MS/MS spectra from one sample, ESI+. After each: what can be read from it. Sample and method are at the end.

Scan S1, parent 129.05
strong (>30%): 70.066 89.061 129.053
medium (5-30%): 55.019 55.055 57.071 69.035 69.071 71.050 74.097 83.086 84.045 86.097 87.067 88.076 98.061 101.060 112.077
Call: Small ions: 70.066 C4H8N+, 69.071 C5H9+. RT 108 s.

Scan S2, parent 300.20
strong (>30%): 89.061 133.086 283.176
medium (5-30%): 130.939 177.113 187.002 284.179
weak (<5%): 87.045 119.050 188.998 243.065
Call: Small ions: 89.061 C4H9O2+. RT 111 s.

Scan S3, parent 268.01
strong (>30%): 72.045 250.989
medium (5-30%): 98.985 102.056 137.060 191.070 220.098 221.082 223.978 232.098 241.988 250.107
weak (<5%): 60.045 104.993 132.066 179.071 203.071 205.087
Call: Reads as inorganic or metal-containing ion. This scan alone may not settle the call. RT 112 s.

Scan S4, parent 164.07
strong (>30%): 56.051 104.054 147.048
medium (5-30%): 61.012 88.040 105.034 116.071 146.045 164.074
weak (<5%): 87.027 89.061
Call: Small ions: 116.071 C5H10NO2+, 88.040 C3H6NO2+. RT 112 s.

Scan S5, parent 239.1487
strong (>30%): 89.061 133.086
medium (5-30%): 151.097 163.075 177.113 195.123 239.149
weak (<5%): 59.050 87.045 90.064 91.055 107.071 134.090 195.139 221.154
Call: Small ions: 133.086 C6H13O3+, 89.061 C4H9O2+. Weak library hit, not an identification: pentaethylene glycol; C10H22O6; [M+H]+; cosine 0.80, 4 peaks. RT 113 s.

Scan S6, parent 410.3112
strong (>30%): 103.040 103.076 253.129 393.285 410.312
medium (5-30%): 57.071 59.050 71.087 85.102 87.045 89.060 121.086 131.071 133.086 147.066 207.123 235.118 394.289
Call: Small ions: 133.086 C6H13O3+, 131.071 C6H11O3+, 121.086 C5H13O3+, 103.076 C5H11O2+, 103.040 C4H7O3+, 89.060 C4H9O2+, 87.045 C4H7O2+, 85.102 C6H13+, 71.087 C5H11+. RT 114 s.

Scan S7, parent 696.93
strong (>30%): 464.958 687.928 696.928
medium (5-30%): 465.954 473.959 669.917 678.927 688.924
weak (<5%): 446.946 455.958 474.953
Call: Reads as inorganic or metal-containing ion. RT 116 s.

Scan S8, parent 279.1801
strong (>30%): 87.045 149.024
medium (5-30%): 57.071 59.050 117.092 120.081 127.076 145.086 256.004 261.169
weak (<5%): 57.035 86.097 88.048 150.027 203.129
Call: Small ions: 145.086 C7H13O3+, 117.092 C6H13O2+, 87.045 C4H7O2+. RT 119 s.

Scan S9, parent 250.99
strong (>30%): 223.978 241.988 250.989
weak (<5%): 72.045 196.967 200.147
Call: Reads as inorganic or metal-containing ion. RT 119 s.

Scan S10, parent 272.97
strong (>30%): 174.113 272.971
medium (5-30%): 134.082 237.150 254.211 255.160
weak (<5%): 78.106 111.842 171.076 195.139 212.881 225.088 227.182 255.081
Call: Unknown. RT 119 s.

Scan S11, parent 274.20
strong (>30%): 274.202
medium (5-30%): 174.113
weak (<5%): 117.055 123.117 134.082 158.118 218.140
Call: Small ions: 158.118 C8H16NO2+, 134.082 C5H12NO3+, 117.055 C5H9O3+. RT 120 s.

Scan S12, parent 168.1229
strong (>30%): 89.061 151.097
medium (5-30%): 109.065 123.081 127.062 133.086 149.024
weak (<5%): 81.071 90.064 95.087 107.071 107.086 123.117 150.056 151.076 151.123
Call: Not annotated. RT 121 s.

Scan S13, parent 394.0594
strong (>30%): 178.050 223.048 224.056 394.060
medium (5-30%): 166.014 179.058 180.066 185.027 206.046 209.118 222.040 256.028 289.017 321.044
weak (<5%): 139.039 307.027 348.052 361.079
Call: Likely calcium adduct ion: CaC16H19N2O5Cl+. RT 123 s.

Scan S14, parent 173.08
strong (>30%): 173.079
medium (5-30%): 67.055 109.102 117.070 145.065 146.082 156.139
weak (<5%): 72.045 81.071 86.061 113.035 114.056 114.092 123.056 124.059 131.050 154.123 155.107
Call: Small ions: 114.056 C5H8NO2+, 113.035 C4H5N2O2+, 81.071 C6H9+, 67.055 C5H7+. RT 126 s.

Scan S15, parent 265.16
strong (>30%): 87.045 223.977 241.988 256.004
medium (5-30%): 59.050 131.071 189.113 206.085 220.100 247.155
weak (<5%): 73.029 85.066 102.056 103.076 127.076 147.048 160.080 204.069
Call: Small ions: 131.071 C6H11O3+, 87.045 C4H7O2+. RT 126 s.

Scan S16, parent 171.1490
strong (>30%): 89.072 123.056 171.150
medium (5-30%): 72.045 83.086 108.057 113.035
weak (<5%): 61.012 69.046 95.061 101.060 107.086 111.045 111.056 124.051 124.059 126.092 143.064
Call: Small ions: 89.072 C3H9N2O+, 83.086 C6H11+, 72.045 C3H6NO+, 69.046 C3H5N2+. RT 129 s.

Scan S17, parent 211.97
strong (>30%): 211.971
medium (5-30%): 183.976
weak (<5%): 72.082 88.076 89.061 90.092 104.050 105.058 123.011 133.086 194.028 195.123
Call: Unknown. RT 131 s.

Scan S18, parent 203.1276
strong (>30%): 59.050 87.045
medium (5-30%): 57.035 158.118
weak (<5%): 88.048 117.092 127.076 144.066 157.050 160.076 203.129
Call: Small ions: 158.118 C8H16NO2+, 87.045 C4H7O2+. RT 133 s.

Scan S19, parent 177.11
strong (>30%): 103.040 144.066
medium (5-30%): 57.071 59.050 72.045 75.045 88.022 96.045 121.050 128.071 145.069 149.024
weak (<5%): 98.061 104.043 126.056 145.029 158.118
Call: Small ions: 103.040 C4H7O3+. RT 133 s.

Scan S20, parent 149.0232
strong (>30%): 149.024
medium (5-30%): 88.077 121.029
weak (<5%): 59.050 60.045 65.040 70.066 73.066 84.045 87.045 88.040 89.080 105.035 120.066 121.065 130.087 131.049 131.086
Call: Small ions: 87.045 C4H7O2+, 70.066 C4H8N+, 65.040 C5H5+, 60.045 C2H6NO+. RT 133 s.

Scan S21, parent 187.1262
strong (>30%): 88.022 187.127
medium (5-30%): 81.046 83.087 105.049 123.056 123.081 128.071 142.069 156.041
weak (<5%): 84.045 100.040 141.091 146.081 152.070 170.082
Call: Small ions: 83.087 C6H11+. RT 134 s.

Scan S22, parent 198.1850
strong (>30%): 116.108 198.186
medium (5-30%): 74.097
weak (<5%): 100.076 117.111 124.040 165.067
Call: Small ions: 116.108 C6H14NO+, 74.097 C4H12N+. RT 135 s.

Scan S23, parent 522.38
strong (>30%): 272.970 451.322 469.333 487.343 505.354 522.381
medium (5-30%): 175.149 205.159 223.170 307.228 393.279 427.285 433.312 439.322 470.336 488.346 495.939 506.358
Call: No confident match or formula. RT 138 s.

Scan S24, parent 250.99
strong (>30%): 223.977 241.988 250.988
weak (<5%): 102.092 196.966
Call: Reads as inorganic or metal-containing ion. RT 140 s.

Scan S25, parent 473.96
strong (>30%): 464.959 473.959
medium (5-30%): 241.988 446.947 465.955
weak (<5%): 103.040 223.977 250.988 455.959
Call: Reads as inorganic or metal-containing ion. RT 140 s.

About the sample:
Source: Avena barbata
Instrument: Q Exactive
Preparation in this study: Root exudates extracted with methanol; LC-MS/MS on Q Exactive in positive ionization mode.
Extract: methanol
Time: 9 weeks
Material: root exudate
Setting: hydroponic culture
Method: positive mode, MS/MS, Q Exactive
Study: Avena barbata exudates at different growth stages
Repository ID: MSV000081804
